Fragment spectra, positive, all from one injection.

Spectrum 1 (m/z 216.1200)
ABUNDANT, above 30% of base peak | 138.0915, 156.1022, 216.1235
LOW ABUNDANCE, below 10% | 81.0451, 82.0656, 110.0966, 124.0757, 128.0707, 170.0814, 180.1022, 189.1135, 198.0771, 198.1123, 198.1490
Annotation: Not annotated. It comes off at 1.0 min.

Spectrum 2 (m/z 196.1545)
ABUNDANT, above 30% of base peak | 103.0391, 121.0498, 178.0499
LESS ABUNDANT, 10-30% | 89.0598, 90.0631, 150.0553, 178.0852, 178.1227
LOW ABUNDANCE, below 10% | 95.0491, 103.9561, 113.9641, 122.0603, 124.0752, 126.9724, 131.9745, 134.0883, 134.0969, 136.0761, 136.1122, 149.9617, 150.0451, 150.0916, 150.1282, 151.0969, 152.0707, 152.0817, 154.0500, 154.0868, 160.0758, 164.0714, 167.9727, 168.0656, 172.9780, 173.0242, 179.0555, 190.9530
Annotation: Ion formula probably C8H22NO4+. The call may need more than this one scan. It comes off at 1.0 min.

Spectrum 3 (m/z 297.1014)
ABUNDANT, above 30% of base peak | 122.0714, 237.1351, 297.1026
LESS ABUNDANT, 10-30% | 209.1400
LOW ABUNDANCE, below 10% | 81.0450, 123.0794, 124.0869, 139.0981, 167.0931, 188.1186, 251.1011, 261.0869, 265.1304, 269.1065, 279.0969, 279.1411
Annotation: Ion formula probably C12H17N4O3S+. A better scan would help confirm this. (p = 0.75). It comes off at 1.0 min.
Assigned peaks: 81.0450 = C4H5N2+; 122.0714 = C6H8N3+; 124.0869 = C6H10N3+; 167.0931 = C7H11N4O+; 209.1400 = C10H17N4O+ (loss of C2O2S); 237.1351 = C11H17N4O2+ (loss of COS); 265.1304 = C12H17N4O3+ (loss of S); 269.1065 = C11H17N4O2S+ (loss of CO); 297.1026 = precursor

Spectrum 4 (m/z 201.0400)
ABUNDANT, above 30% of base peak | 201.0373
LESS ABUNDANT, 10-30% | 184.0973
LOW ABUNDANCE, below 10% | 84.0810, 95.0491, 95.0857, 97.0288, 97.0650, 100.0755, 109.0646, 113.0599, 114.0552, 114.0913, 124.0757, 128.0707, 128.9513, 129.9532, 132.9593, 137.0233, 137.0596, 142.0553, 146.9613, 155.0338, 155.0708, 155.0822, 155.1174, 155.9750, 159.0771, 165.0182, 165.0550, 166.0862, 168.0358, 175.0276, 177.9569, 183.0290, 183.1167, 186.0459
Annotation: Mass differences fit H2O to 183.0290, 2 H2O to 165.0182, CH2O2 to 155.0338, CH2O2 + H2O to 137.0233. Low-mass fragments fit 113.0599 C6H9O2+, 97.0650 C6H9O+, 97.0288 C5H5O2+, 95.0491 C6H7O+. It comes off at 1.0 min.

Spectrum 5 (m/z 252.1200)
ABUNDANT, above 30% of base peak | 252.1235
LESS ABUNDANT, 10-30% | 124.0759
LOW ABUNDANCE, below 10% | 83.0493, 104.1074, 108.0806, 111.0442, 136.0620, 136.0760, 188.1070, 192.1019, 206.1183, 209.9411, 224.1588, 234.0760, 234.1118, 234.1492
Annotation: Low-mass fragments fit 124.0759 C7H10NO+, 111.0442 C6H7O2+, 83.0493 C5H7O+. It comes off at 1.1 min.

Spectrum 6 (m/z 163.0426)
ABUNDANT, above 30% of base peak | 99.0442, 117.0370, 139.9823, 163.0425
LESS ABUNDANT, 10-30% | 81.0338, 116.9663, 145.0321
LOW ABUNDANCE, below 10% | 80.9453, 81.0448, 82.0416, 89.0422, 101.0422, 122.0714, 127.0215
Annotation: Ion formula probably C6H11O3S+. (p = 0.52). It comes off at 1.1 min.
Assigned peaks: 81.0338 = C5H5O+ (loss of CH6O2S); 99.0442 = C5H7O2+ (loss of CH4OS); 101.0422 = C5H9S+ (loss of CH2O3); 117.0370 = C5H9OS+ (loss of CH2O2); 127.0215 = C6H7OS+ (loss of 2 H2O); 145.0321 = C6H9O2S+ (loss of H2O); 163.0425 = precursor
Structure candidates for C6H10O3S [M+H]+, most likely first: C[S+]([O-])CCC=CC(=O)O (in silico) (17%); none of these (83%)

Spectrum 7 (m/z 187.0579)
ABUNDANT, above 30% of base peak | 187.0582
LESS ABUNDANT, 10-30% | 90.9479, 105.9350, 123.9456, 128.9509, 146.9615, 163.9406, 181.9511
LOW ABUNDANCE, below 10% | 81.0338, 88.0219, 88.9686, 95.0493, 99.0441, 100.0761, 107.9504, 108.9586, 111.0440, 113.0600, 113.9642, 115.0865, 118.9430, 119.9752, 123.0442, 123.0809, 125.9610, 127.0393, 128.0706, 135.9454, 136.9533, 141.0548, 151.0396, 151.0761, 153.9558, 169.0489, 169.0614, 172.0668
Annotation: Ion formula probably C6H12NaO5+. The call may need more than this one scan. Much of the strong signal is not assigned to this ion. It comes off at 1.1 min.

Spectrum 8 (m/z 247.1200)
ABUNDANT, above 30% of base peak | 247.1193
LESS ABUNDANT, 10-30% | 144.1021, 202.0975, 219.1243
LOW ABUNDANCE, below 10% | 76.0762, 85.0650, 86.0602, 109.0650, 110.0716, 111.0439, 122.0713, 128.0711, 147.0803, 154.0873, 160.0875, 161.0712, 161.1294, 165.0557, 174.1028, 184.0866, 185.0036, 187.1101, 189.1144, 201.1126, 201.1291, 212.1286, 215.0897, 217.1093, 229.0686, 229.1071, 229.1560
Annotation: Ion C12H15N4O2+, likely [M+H]+ of C12H14N4O2; structure open. (p = 0.82). It comes off at 1.1 min.
Assigned peaks: 110.0716 = C5H8N3+; 122.0713 = C6H8N3+; 160.0875 = C9H10N3+ (loss of C3H5NO2); 161.0712 = C9H9N2O+ (loss of C3H6N2O); 174.1028 = C10H12N3+ (loss of C2H3NO2); 184.0866 = C11H10N3+ (loss of CH5NO2); 202.0975 = C11H12N3O+ (loss of CH3NO); 217.1093 = C11H13N4O+ (loss of CH2O); 219.1243 = C11H15N4O+ (loss of CO); 247.1193 = precursor

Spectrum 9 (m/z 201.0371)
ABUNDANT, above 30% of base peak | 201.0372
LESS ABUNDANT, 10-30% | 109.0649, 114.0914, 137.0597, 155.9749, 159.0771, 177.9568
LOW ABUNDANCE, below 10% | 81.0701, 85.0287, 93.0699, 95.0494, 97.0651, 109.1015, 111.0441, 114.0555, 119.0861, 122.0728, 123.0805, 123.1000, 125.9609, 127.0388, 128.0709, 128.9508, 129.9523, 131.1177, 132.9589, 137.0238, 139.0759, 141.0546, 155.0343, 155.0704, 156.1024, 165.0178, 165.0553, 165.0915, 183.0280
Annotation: Ion formula probably C6H10NaO6+. The call may need more than this one scan. It comes off at 1.1 min.

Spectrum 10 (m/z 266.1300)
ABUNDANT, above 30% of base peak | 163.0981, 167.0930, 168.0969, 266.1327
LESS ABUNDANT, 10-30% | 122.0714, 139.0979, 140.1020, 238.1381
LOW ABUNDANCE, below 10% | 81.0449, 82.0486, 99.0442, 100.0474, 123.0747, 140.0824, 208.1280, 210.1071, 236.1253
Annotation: Low-mass fragments fit 122.0714 C6H8N3+, 81.0449 C4H5N2+. It comes off at 1.2 min.

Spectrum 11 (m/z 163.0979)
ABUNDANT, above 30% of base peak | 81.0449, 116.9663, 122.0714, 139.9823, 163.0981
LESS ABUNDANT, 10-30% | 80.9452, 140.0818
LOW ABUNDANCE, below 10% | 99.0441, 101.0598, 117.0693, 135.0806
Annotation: Ion formula probably C8H11N4+. It comes off at 1.3 min.

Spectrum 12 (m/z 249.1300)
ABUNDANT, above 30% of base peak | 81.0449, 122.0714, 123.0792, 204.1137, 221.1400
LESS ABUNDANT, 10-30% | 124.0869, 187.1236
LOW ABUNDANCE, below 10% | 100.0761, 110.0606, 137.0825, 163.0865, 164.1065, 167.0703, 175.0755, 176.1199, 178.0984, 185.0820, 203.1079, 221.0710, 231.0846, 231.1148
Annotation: Unassigned. It comes off at 1.6 min.

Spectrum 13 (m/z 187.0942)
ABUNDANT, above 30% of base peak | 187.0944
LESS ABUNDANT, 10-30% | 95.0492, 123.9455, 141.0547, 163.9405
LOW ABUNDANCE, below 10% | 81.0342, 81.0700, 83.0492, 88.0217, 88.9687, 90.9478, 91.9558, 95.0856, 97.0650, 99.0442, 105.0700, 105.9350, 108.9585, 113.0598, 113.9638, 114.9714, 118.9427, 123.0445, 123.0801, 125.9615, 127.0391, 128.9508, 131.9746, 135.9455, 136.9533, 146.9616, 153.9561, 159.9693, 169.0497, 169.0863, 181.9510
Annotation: Low-mass fragments fit 141.0547 C7H9O3+, 127.0391 C6H7O3+, 113.0598 C6H9O2+. It comes off at 1.6 min.

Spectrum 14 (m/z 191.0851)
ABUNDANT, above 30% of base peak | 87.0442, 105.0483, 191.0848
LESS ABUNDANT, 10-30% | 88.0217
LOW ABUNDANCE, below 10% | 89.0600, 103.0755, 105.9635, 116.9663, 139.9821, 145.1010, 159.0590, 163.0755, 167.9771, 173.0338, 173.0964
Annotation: Ion C7H15N2O2S+, likely [M+H]+ of C7H14N2O2S; structure open. Class: Carboxylic acids and derivatives. (p = 0.86). It comes off at 1.8 min.
Assigned peaks: 87.0442 = C4H7O2+; 88.0217 = C3H6NS+; 105.0483 = C3H9N2S+ (loss of C4H6O2); 159.0590 = C6H11N2OS+ (loss of CH4O); 191.0848 = precursor

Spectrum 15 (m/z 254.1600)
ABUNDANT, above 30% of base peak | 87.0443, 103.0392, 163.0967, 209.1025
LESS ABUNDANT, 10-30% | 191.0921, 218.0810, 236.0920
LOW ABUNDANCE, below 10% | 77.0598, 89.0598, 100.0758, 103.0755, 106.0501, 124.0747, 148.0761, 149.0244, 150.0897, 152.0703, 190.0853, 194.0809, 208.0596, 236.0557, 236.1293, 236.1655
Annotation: Ion C10H24NO6+, likely [M+NH4]+ of C10H20O6; structure open. (p = 0.78). It comes off at 1.8 min.
Assigned peaks: 77.0598 = C3H9O2+; 87.0443 = C4H7O2+; 89.0598 = C4H9O2+; 103.0392 = C4H7O3+; 103.0755 = C5H11O2+; 152.0703 = C8H10NO2+; 163.0967 = C7H15O4+ (loss of C3H9NO2); 191.0921 = C8H15O5+ (loss of C2H9NO); 209.1025 = C8H17O6+ (loss of C2H7N)

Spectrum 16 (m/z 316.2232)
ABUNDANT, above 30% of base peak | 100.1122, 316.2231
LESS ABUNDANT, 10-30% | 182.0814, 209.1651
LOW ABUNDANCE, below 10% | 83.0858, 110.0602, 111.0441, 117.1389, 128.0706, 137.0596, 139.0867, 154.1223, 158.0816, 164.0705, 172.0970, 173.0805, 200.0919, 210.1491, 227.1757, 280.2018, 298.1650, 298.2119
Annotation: Ion formula probably C15H30N3O4+. (p = 0.73). It comes off at 2.0 min.
Assigned peaks: 83.0858 = C6H11+; 100.1122 = C6H14N+; 110.0602 = C6H8NO+; 117.1389 = C6H17N2+; 128.0706 = C6H10NO2+; 164.0705 = C9H10NO2+; 200.0919 = C9H14NO4+; 209.1651 = C12H21N2O+; 227.1757 = C12H23N2O2+ (loss of C3H7NO2); 280.2018 = C15H26N3O2+ (loss of 2 H2O); 298.2119 = C15H28N3O3+ (loss of H2O); 316.2231 = precursor

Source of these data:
Organism: Pseudo-nitzschia subpacifica
MS platform: Q-Exactive
Sample: extract: filtered (DOM); material: culture dissolved organic matter
Data set: Pseudonitzschia Metabolomes
Tags: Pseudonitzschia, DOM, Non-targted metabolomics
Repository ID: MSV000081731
